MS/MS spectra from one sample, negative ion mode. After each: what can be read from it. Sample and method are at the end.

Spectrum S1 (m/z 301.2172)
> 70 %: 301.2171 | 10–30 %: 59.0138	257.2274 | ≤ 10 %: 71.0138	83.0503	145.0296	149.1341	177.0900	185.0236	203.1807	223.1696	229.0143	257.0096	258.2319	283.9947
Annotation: Probably FA 20:5, C20H30O2, as [M-H]-. (p = 0.89). Collision energy 27.5.
Fragment ions: 301.2171 = C20H29O2- (precursor); 257.2274 = C19H29- loss of CO2; 203.1807 = C15H23- loss of C5H6O2; 149.1341 = C11H17-; 145.0296 = C9H5O2-; 83.0503 = C5H7O-; 71.0138 = C3H3O2-; 59.0138 = C2H3O2-

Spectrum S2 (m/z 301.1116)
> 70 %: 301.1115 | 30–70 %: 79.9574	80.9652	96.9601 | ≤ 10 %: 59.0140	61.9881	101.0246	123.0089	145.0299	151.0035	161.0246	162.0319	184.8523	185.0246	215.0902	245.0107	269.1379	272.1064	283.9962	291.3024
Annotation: Ion C14H21O5S-, likely [M-H]- of C14H22O5S; structure open. (p = 0.88). Collision energy 27.5.
Fragment ions: 301.1115 = C14H21O5S- (precursor); 96.9601 = HO4S-; 80.9652 = HO3S-

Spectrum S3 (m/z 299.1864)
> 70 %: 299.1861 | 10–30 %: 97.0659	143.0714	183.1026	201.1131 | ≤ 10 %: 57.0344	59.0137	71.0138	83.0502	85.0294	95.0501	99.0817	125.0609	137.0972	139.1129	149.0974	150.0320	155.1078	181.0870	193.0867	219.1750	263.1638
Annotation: Tentatively the lipid FA 16:2;O3 (C16H28O5, [M-H]-). (p = 0.78). Collision energy 27.5.
Fragment ions: 299.1861 = C16H27O5- (precursor); 201.1131 = C10H17O4- loss of C6H10O; 183.1026 = C10H15O3-; 181.0870 = C10H13O3-; 155.1078 = C9H15O2-; 150.0320 = C8H6O3-•; 149.0974 = C10H13O-; 143.0714 = C7H11O3-; 139.1129 = C9H15O-; 137.0972 = C9H13O-; 125.0609 = C7H9O2-; 99.0817 = C6H11O-; 97.0659 = C6H9O-; 95.0501 = C6H7O-; 85.0294 = C4H5O2-; 83.0502 = C5H7O-; 71.0138 = C3H3O2-; 59.0137 = C2H3O2-; 57.0344 = C3H5O-

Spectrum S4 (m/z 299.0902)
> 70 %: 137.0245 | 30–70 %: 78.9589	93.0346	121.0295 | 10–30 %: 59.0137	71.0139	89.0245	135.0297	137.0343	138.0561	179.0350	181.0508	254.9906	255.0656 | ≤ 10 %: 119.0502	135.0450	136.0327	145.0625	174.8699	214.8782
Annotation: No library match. Tentative formulas, best first: C10H20O8P- 0.82. Assuming C10H20O8P-: fragments: 181.0508 C9H9O4-, 179.0350 C9H7O4-, 137.0245 C7H5O3-, 135.0450 C8H7O2-, 135.0297 C4H7O5-, 121.0295 C7H5O2-, 119.0502 C8H7O-, 93.0346 C6H5O-, 89.0245 C3H5O3-, 78.9589 O3P-, 71.0139 C3H3O2-, 59.0137 C2H3O2-. Collision energy 27.5.

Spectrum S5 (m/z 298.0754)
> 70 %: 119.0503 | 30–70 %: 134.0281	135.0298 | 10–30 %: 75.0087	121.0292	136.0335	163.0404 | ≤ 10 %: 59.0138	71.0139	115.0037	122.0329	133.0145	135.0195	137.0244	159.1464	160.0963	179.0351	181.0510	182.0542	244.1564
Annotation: Tentative composition C13H16NO5S-. (p = 0.61). Collision energy 27.5.
Fragment ions: 181.0510 = C9H9O4-; 179.0351 = C9H7O4-; 163.0404 = C9H7O3-; 137.0244 = C7H5O3-; 135.0298 = C4H7O5-; 134.0281 = C4H8NO2S-; 121.0292 = C7H5O2-; 119.0503 = C8H7O-; 115.0037 = C4H3O4-; 75.0087 = C2H3O3-; 71.0139 = C3H3O2-; 59.0138 = C2H3O2-

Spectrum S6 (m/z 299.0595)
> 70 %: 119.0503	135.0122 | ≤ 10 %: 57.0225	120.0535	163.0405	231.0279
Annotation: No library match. Tentative formulas, best first: C13H15O6S- 0.78. Top candidate: [M-H]- of C13H16O6S. Assuming C13H15O6S-: peaks explained: 163.0405 C9H7O3-, 135.0122 C4H7O3S-, 119.0503 C8H7O-. Collision energy 27.5.

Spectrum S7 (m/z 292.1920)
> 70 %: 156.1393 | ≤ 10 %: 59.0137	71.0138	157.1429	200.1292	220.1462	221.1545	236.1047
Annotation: Likely Nonivamide, CCCCCCCCC(=O)NCc1ccc(O)c(OC)c1 (C17H27NO3, [M-H]-). (p = 0.74). Collision energy 27.5.
Fragment ions: 221.1545 = C14H21O2- loss of C3H5NO; 200.1292 = C10H18NO3- loss of C7H8; 156.1393 = C9H18NO- (piece *NC(=O)CCCCCCCC)
Chance of each structure for C17H27NO3 [M-H]-: Nonivamide, CCCCCCCCC(=O)NCc1ccc(O)c(OC)c1, p=0.74; Nordihydrocapsaicin, COc1cc(CNC(=O)CCCCCC(C)C)ccc1O, p=0.16; something else, p=0.10

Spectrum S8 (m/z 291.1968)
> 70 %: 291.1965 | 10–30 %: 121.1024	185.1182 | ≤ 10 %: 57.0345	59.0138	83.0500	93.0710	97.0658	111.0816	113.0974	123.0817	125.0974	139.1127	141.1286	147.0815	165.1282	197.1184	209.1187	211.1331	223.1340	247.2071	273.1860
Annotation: Probably FA 18:4;O, C18H28O3, as [M-H]-. (p = 0.81). Collision energy 27.5.
Fragment ions: 291.1965 = C18H27O3- (precursor); 273.1860 = C18H25O2- loss of H2O; 247.2071 = C17H27O- loss of CO2; 223.1340 = C13H19O3- loss of C5H8; 209.1187 = C12H17O3- loss of C6H10; 197.1184 = C11H17O3- loss of C7H10; 185.1182 = C10H17O3-; 165.1282 = C11H17O-; 147.0815 = C10H11O-; 141.1286 = C9H17O-; 139.1127 = C9H15O-; 125.0974 = C8H13O-; 123.0817 = C8H11O-; 121.1024 = C9H13-; 113.0974 = C7H13O-; 111.0816 = C7H11O-; 97.0658 = C6H9O-; 93.0710 = C7H9-; 83.0500 = C5H7O-; 59.0138 = C2H3O2-; 57.0345 = C3H5O-

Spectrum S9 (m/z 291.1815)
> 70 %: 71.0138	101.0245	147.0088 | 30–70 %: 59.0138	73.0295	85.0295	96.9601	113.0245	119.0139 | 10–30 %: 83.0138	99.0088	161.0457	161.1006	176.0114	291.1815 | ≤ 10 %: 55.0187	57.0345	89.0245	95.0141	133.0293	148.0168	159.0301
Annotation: Tentatively Octyl beta-D-glucopyranoside, CCCCCCCCOC1OC(CO)C(O)C(O)C1O or a related isomer (C14H28O6, [M-H]-). (p = 0.64). Collision energy 27.5.
Fragment ions: 291.1815 = C14H27O6- (precursor); 161.0457 = C6H9O5-; 159.0301 = C6H7O5-; 133.0293 = C8H5O2-; 113.0245 = C5H5O3-; 101.0245 = C4H5O3-; 99.0088 = C4H3O3-; 95.0141 = C5H3O2-; 89.0245 = C3H5O3-; 85.0295 = C4H5O2-; 83.0138 = C4H3O2-; 73.0295 = C3H5O2-; 71.0138 = C3H3O2-; 59.0138 = C2H3O2-; 57.0345 = C3H5O-; 55.0187 = C3H3O-

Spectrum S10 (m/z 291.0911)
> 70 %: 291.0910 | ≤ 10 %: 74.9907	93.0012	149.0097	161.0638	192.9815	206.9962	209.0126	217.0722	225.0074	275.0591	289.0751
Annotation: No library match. Tentative formulas, best first: C12H19O6S- 0.83. Top candidate: [M-H]- of C12H20O6S. Assuming C12H19O6S-: fragments: 217.0722 C9H13O6-, 209.0126 C6H9O6S-, 192.9815 C5H5O6S-, 161.0638 C7H13O2S-, 149.0097 C4H5O6-, 93.0012 C2H5O2S-, 74.9907 C2H3OS-. Collision energy 27.5.

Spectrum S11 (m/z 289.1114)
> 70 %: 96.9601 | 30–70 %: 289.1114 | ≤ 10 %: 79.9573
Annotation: Ion C13H21O5S-, likely [M-H]- of C13H22O5S; structure open. (p = 0.99). Collision energy 27.5.
Fragment ions: 289.1114 = C13H21O5S- (precursor); 96.9601 = HO4S-

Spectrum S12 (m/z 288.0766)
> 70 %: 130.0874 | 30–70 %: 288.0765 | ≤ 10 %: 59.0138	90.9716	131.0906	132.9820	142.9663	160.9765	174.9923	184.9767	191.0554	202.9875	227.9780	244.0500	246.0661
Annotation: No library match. Tentative formulas, best first: C8H18NO8S- 0.21; C8H20NO6P2- 0.14. Fragments with one fitting formula: 130.0874 C6H12NO2-, 59.0138 C2H3O2-. Collision energy 27.5.

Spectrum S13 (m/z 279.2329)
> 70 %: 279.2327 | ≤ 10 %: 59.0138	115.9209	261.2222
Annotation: Tentatively the lipid FA 18:2 (C18H32O2, [M-H]-). (p = 0.67). Collision energy 27.5.
Fragment ions: 279.2327 = C18H31O2- (precursor); 261.2222 = C18H29O- loss of H2O; 59.0138 = C2H3O2-

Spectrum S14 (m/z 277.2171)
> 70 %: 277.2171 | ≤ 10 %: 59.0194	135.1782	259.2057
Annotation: Tentative composition C18H29O2-. Collision energy 27.5.

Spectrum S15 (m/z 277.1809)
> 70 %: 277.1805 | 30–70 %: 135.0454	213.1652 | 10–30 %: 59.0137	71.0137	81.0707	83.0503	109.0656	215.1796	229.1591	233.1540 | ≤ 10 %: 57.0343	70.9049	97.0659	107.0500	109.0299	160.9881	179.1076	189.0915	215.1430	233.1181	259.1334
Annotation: Tentative composition C17H25O3-. (p = 0.76). Collision energy 27.5.
Fragment ions: 277.1805 = C17H25O3- (precursor); 233.1181 = C14H17O3- loss of C3H8; 213.1652 = C16H21- loss of CH2O2 + H2O; 179.1076 = C11H15O2- loss of C6H10O; 135.0454 = C8H7O2-; 109.0656 = C7H9O-; 109.0299 = C6H5O2-; 107.0500 = C7H7O-; 97.0659 = C6H9O-; 83.0503 = C5H7O-; 81.0707 = C6H9-; 71.0137 = C3H3O2-; 59.0137 = C2H3O2-; 57.0343 = C3H5O-

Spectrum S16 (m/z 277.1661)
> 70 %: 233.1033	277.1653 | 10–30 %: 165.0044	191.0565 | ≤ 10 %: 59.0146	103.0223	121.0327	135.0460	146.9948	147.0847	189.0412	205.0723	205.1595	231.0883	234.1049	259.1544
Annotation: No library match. Tentative formulas, best first: C13H25O6- 0.87. Top candidate: [M-H]- of C13H26O6. Assuming C13H25O6-: assigned ions: 233.1033 C10H17O6-, 191.0565 C7H11O6-. Collision energy 27.5.

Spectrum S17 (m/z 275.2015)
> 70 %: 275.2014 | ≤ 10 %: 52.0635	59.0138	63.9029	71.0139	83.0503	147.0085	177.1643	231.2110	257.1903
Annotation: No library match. Formula: undetermined. Neutral losses: CO2 to 231.2110. Fragments with one fitting formula: 83.0503 C5H7O-, 71.0139 C3H3O2-, 59.0138 C2H3O2-. Collision energy 27.5.

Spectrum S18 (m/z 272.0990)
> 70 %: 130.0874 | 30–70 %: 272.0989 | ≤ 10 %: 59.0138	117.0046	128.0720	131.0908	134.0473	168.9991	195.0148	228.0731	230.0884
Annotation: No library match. Tentative formulas, best first: C8H18NO9- 0.84. Assuming C8H18NO9-: peaks explained: 230.0884 C6H16NO8-, 59.0138 C2H3O2-. Collision energy 27.5.

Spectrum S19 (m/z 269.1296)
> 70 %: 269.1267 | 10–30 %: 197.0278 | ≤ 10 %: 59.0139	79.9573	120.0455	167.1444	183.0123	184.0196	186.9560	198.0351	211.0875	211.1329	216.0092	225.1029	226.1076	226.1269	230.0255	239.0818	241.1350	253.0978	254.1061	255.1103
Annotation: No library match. Formula: undetermined. Neutral losses: CO to 241.1350. Fragments with one fitting formula: 167.1444 C11H19O-. Collision energy 27.5.

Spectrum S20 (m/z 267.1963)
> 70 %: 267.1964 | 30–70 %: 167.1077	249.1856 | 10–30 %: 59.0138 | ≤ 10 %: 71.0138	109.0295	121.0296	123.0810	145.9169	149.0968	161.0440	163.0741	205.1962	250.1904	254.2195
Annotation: Tentatively the lipid FA 16:2;O (C16H28O3, [M-H]-). (p = 0.69). Collision energy 27.5.
Fragment ions: 267.1964 = C16H27O3- (precursor); 249.1856 = C16H25O2- loss of H2O; 205.1962 = C15H25- loss of CH2O3; 167.1077 = C10H15O2-; 149.0968 = C10H13O-; 123.0810 = C8H11O-; 121.0296 = C7H5O2-; 71.0138 = C3H3O2-; 59.0138 = C2H3O2-

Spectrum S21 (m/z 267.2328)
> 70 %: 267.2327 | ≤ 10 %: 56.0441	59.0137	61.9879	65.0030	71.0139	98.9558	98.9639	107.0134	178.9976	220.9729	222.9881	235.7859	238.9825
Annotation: Tentative composition C17H31O2-. Collision energy 27.5.

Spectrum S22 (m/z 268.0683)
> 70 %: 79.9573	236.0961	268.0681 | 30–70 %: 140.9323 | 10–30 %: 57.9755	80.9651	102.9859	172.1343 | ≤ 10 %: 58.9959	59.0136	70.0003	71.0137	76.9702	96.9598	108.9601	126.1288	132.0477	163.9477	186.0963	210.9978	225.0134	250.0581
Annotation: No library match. Tentative formulas, best first: C9H18NO4S2- 0.71. Top candidate: [M-H]- of C9H19NO4S2. Assuming C9H18NO4S2-: peaks explained: 236.0961 C9H18NO4S-, 172.1343 C9H18NO2-, 140.9323 CHO4S2-, 126.1288 C8H16N-, 108.9601 CHO4S-, 102.9859 C3H3O2S-, 80.9651 HO3S-, 57.9755 CNS-. Collision energy 27.5.

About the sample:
Organism listed for the study: Adiantum capillus-veneris
Acquired on: Q Exactive
Dataset: Reference metabolome of Adiantum capillus-veneris, several tissues, redundant spectra removed
